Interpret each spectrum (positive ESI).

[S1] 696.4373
{(133.084 100)(C6H13O3+) (177.110 53)(C8H17O4+) (89.061 25)(C4H9O2+) (679.411 19)(C30H63O16+ (loss of NH3)) (134.090 15) (696.443 13)(precursor) (131.070 12)(C6H11O3+) (680.421 10) (175.093 9) (265.167 9) (178.115 9) (221.143 7) (135.090 5) (117.089 4)(C6H13O2+) (239.141 4)(C17H19O+) (510.214 4) (219.123 4)(C10H19O5+) (131.037 4)}
[M+NH4]+ of C30H62O16; best candidate, uncertain: HO-PEG15-OH, OCCOCCOCCOCCOCCOCCOCCOCCOCCOCCOCCOCCOCCOCCOCCO. Class: Organooxygen compounds. RT 3.5 min.
Possible structures for C30H62O16 [M+NH4]+ (probability): HO-PEG15-OH, OCCOCCOCCOCCOCCOCCOCCOCCOCCOCCOCCOCCOCCOCCOCCO (70%) | other (30%)

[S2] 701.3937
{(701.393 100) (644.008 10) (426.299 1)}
Ion formula C30H62NaO16+; adduct and structure open. Another ion of the same compound would help confirm this. RT 3.6 min.

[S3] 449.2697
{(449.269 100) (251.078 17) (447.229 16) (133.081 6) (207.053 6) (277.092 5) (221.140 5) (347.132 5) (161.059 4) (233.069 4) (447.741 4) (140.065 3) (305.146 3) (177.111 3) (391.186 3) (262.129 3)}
Ion formula probably C29H37O4+. A better scan would help confirm this. RT 3.8 min.

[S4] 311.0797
{(156.076 100)(C6H10N3O2+ from *Nc1cc(OC)nc(OC)n1) (108.044 38)(C6H6NO+) (156.011 25)(C6H6NO2S+ from *S(=O)(=O)c1ccc(N)cc1) (173.058 13) (154.061 13)(C6H8N3O2+ from *Nc1cc(OC)nc(OC)n1) (311.080 13)(precursor) (245.103 12)(C12H13N4O2+ (loss of H2O2S)) (92.049 10)(C6H6N+ from *c1ccc(N)cc1) (218.023 10)(C6H8N3O4S+ from *S(=O)(=O)Nc1cc(OC)nc(OC)n1) (157.079 7) (141.052 7) (230.080 6) (155.068 5) (127.050 5)(C5H7N2O2+) (109.047 3)}
Likely Sulfadimethoxine, COc1cc(NS(=O)(=O)c2ccc(N)cc2)nc(OC)n1 (C12H14N4O4S, [M+H]+). Class: Benzene and substituted derivatives. RT 3.8 min.
Possible structures for C12H14N4O4S [M+H]+ (probability): Sulfadimethoxine, COc1cc(NS(=O)(=O)c2ccc(N)cc2)nc(OC)n1 (79%) | sulphamoprine, COc1cc(OC)nc(NS(=O)(=O)c2ccc(N)cc2)n1 (9%) | Sulfadoxine, COc1ncnc(NS(=O)(=O)c2ccc(N)cc2)c1OC (5%) | other (7%)

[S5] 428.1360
{(252.105 100)(C13H18NO2S+) (234.094 24)(C13H16NOS+) (206.063 23)(C11H12NOS+) (253.108 15) (192.047 10)(C10H10NOS+) (254.102 5) (235.098 3) (207.065 3)}
Ion formula probably C19H26NO8S+. RT 3.8 min.

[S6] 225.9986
{(179.994 100)(C8H6NS2+ (loss of CH2O2)) (136.020 87)(C7H6NS+ from *c1nc2ccccc2s1) (166.985 39) (137.025 19) (180.998 17) (179.961 9) (104.050 7)(C7H6N+) (165.980 7) (116.048 6)(C8H6N+) (167.081 6) (123.015 5) (135.034 5) (109.009 5)(C6H5S+)}
Likely 2-(1,3-benzothiazol-2-ylsulfanyl)acetic acid, O=C(O)CSc1nc2ccccc2s1 (C9H7NO2S2, [M+H]+). Class: Benzothiazoles. RT 4.2 min.
Possible structures for C9H7NO2S2 [M+H]+ (probability): 2-(1,3-benzothiazol-2-ylsulfanyl)acetic acid, O=C(O)CSc1nc2ccccc2s1 (73%) | other (27%)

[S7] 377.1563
{(199.021 100) (189.007 24) (146.997 17) (181.010 16)(C6H6NaO5+) (191.142 14) (97.027 14) (305.112 13) (253.071 13)(C12H13O6+) (98.978 10) (271.084 10) (285.103 9) (200.028 9) (149.098 8) (214.981 8) (110.976 8) (141.016 8) (170.998 8) (128.985 8)}
Likely formula C18H26O7 ([M+Na]+, ion C18H26NaO7+). A better scan would help confirm this. RT 4.5 min.
Possible structures for C18H26O7 [M+Na]+ (probability): Propofol .beta.-Glucuronide, CC(C)c1cccc(C(C)C)c1OC1OC(C(=O)O)C(O)C(O)C1O (25%) | other (75%)

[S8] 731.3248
{(199.021 100) (377.157 75) (378.160 16) (181.010 9)(C6H6NaO5+) (200.024 6) (276.075 4)}
Ion formula probably C36H52NaO14+. RT 4.5 min.

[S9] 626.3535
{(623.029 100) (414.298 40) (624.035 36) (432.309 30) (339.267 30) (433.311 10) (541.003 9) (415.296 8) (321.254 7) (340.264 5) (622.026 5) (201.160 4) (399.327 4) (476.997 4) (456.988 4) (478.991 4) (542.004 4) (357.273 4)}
Likely formula C32H51NO11 ([M+H]+, ion C32H52NO11+). Much of the strong signal is not assigned to this ion. RT 4.8 min.

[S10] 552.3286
{(184.074 100) (550.365 19) (549.372 17) (104.104 12) (452.251 10)(C24H39NO5P+) (454.302 8) (124.998 6)(C2H6O4P+) (552.334 6)(precursor) (364.160 6) (235.098 5)(C13H15O4+) (351.253 5)(C21H35O4+) (357.239 5) (140.029 5) (131.086 5)(C10H11+) (178.049 5)(C9H8NO3+)}
A weak lead: LPC 18:2;O2, C26H50NO9P, [M+H]+. A better scan would help confirm this. RT 4.9 min.

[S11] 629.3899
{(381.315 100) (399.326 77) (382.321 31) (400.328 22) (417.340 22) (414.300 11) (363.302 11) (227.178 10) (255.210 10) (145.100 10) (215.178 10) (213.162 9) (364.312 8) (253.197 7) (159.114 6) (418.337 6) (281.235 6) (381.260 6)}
Likely formula C33H56O11 ([M+H]+, ion C33H57O11+). RT 4.9 min.

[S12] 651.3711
{(475.340 100) (476.341 29) (651.378 21) (475.291 10) (120.078 8) (133.083 5) (301.108 5)(C17H17O5+) (477.327 5) (452.226 5) (491.250 5) (468.449 5)}
Likely formula C33H56O11 ([M+Na]+, ion C33H56NaO11+). Class: Steroids and steroid derivatives. A better scan would help confirm this. RT 5.0 min.

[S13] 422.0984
{(286.027 100)(C15H9ClNO3+) (288.026 30)(C11H11ClNO6+) (258.033 26)(C14H9ClNO2+) (318.053 19)(C16H13ClNO4+) (287.032 16) (225.041 11)(C10H9O6+) (260.029 9)(C10H11ClNO5+) (205.003 6)(C11H6ClO2+) (376.064 6) (230.041 5)(C6H13ClNO6+) (259.016 5)(C14H8ClO3+) (112.080 4) (285.965 4) (289.028 4) (236.114 4) (320.040 4) (304.053 4) (259.038 4)}
Likely O-Des[2-aminoethyl]-O-carboxymethyl dehydroamlodipine, CCOC(=O)c1c(COCC(=O)O)nc(C)c(C(=O)OC)c1-c1ccccc1Cl (C20H20ClNO7, [M+H]+). Class: Benzene and substituted derivatives. RT 5.0 min.
Possible structures for C20H20ClNO7 [M+H]+ (probability): O-Des[2-aminoethyl]-O-carboxymethyl dehydroamlodipine, CCOC(=O)c1c(COCC(=O)O)nc(C)c(C(=O)OC)c1-c1ccccc1Cl (87%) | other (13%)

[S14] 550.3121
{(184.073 100) (548.343 11) (550.308 11)(precursor) (104.106 10)(C5H14NO+) (547.344 9) (532.294 4) (505.308 4) (185.076 4) (134.996 3) (255.884 3)}
Likely formula C26H48NO9P ([M+H]+, ion C26H49NO9P+). Class: Glycerophospholipids. RT 5.1 min.

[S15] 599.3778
{(387.326 100)(C26H43O2+) (369.312 36)(C26H41O+) (351.305 35) (388.326 30) (215.179 26)(C16H23+) (243.213 21)(C18H27+) (184.072 20) (370.316 19) (149.133 18)(C11H17+) (201.161 17)(C15H21+) (129.092 16)(C7H13O2+) (352.311 15) (259.203 15)(C18H27O+) (161.133 14)(C12H17+) (203.174 12) (141.014 12) (269.228 12)(C20H29+) (255.208 11)(C19H27+)}
Likely formula C32H54O10 ([M+H]+, ion C32H55O10+). Class: Steroids and steroid derivatives. A better scan would help confirm this. RT 5.2 min.

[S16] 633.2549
{(299.138 100)(C17H19N2O3+) (633.256 24)(precursor) (300.142 19) (427.149 13) (429.166 13) (327.133 12) (255.112 10)(C15H15N2O2+) (205.098 9)(C11H13N2O2+) (301.119 8) (286.131 7) (326.125 6) (271.106 5) (190.087 5)(C11H12NO2+) (283.106 4)(C16H15N2O3+) (411.153 4) (317.111 4) (285.122 4) (315.130 3)}
Ion formula probably C33H37N4O9+. RT 5.2 min.

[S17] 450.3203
{(414.299 100)(C26H40NO3+ (loss of 2 H2O)) (339.267 65)(C24H35O+) (201.163 52)(C15H21+) (321.256 46)(C24H33+) (215.179 40)(C16H23+) (175.148 27)(C13H19+) (158.080 25)(C7H12NO3+ from *C(C)CCC(=O)NCC(=O)O) (415.303 24) (340.271 23) (147.115 20)(C11H15+) (177.128 20)(C12H17O+) (161.131 18)(C12H17+) (189.161 17)(C14H21+) (133.102 17)(C10H13+) (159.116 17)(C12H15+) (211.148 16)(C16H19+) (135.115 16)(C10H15+) (213.163 15)(C16H21+)}
Likely Glycoursodeoxycholic acid, CC(CCC(=O)NCC(=O)O)C1CCC2C3C(O)CC4CC(O)CCC4(C)C3CCC12C (C26H43NO5, [M+H]+). Class: Steroids and steroid derivatives. RT 5.3 min.
Possible structures for C26H43NO5 [M+H]+ (probability): Glycoursodeoxycholic acid, CC(CCC(=O)NCC(=O)O)C1CCC2C3C(O)CC4CC(O)CCC4(C)C3CCC12C (84%) | glycodeoxycholic acid, CC(CCC(=O)NCC(=O)O)C1CCC2C3CCC4CC(O)CCC4(C)C3CC(O)C12C (3%) | other (13%)

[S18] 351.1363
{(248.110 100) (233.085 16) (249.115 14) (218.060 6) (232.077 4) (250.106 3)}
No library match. Candidate ion formulas, none certain: C17H23N2O4S+ (96% of fragment height). RT 5.3 min.

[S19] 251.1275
{(209.116 100)(C12H17O3+ (loss of C2H2O)) (153.053 60)(C8H9O3+ (loss of C6H10O)) (135.044 58)(C8H7O2+) (139.037 44)(C7H7O3+) (210.118 18) (154.060 10) (220.076 5) (205.121 5)(C13H17O2+ (loss of CH2O2)) (140.042 5) (121.029 5)(C7H5O2+) (219.875 3) (111.039 3) (131.068 3) (108.042 3) (161.040 3)}
Likely formula C14H18O4 ([M+H]+, ion C14H19O4+). RT 5.4 min.

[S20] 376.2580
{(376.258 100)(precursor) (292.201 40)(C16H26N3O2+ from *Nc1cc(NC(=O)C(C)(C)C)cc(NC(=O)C(C)(C)C)c1) (302.185 39)(C17H24N3O2+ (loss of C4H10O)) (209.128 30)(C11H17N2O2+) (293.185 22)(C16H25N2O3+ (loss of C5H9N)) (275.175 19)(C16H23N2O2+ from *c1cc(NC(=O)C(C)(C)C)cc(NC(=O)C(C)(C)C)c1) (218.129 14)(C12H16N3O+) (208.143 7)(C11H18N3O+) (303.187 7) (262.251 5) (125.070 5)(C6H9N2O+) (210.125 5) (126.054 4)(C6H8NO2+) (219.114 3)(C12H15N2O2+) (274.192 3)(C16H24N3O+) (294.193 3) (358.246 3)(C21H32N3O2+ (loss of H2O)) (343.224 2)}
Likely CC(C)(C)C(=O)Nc1cc(NC(=O)C(C)(C)C)cc(NC(=O)C(C)(C)C)c1 (C21H33N3O3, [M+H]+). Class: Benzene and substituted derivatives. RT 5.5 min.
Possible structures for C21H33N3O3 [M+H]+ (probability): CC(C)(C)C(=O)Nc1cc(NC(=O)C(C)(C)C)cc(NC(=O)C(C)(C)C)c1 (70%) | other (30%)

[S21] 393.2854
{(376.259 100)(C21H34N3O3+ (loss of NH3)) (377.261 20) (292.200 14)(C16H26N3O2+) (302.184 13) (293.186 9)(C16H25N2O3+) (209.128 9)(C11H17N2O2+) (275.177 4)(C16H23N2O2+) (218.126 3)}
[M+NH4]+ of C21H33N3O3; best candidate, uncertain: CC(C)(C)C(=O)Nc1cc(NC(=O)C(C)(C)C)cc(NC(=O)C(C)(C)C)c1. Class: Benzene and substituted derivatives. RT 5.5 min.
Possible structures for C21H33N3O3 [M+NH4]+ (probability): CC(C)(C)C(=O)Nc1cc(NC(=O)C(C)(C)C)cc(NC(=O)C(C)(C)C)c1 (67%) | N-[3,5-bis(2-methylbutanoylamino)phenyl]-2-methylbutanamide, CCC(C)C(=O)Nc1cc(NC(=O)C(C)CC)cc(NC(=O)C(C)CC)c1 (5%) | other (28%)

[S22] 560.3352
{(184.072 100) (104.107 22)(C5H14NO+) (542.331 13) (185.078 8) (295.116 5) (258.108 4)(C8H21NO6P+) (285.017 3) (86.098 3)}
Likely formula C28H50NO8P ([M+H]+, ion C28H51NO8P+). Class: Glycerophospholipids. RT 5.5 min.

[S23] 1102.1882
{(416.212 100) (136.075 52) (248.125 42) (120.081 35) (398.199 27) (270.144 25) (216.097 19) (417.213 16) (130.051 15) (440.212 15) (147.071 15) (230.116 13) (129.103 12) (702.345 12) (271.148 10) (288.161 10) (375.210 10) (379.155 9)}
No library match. No confident formula. Fragments with one fitting formula: 129.103 C6H13N2O+. RT 5.5 min.

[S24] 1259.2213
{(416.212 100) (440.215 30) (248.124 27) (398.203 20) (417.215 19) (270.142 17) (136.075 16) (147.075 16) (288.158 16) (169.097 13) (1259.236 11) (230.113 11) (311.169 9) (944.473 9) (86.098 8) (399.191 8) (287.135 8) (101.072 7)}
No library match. No confident formula. Fragments with one fitting formula: 147.075 C5H11N2O3+, 101.072 C4H9N2O+. RT 5.5 min.

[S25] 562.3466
{(184.072 100) (104.105 17)(C5H14NO+) (544.334 10)(C28H51NO7P+ (loss of H2O)) (185.071 7) (545.341 6) (142.940 5) (424.989 4) (105.073 4)}
Likely the lipid PC 20:2 (C28H52NO8P, [M+H]+). RT 5.6 min.

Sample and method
Sample origin: Homo sapiens
Mass spectrometer: maXis
Material: plasma
Data set: S aureus infection biomarkers
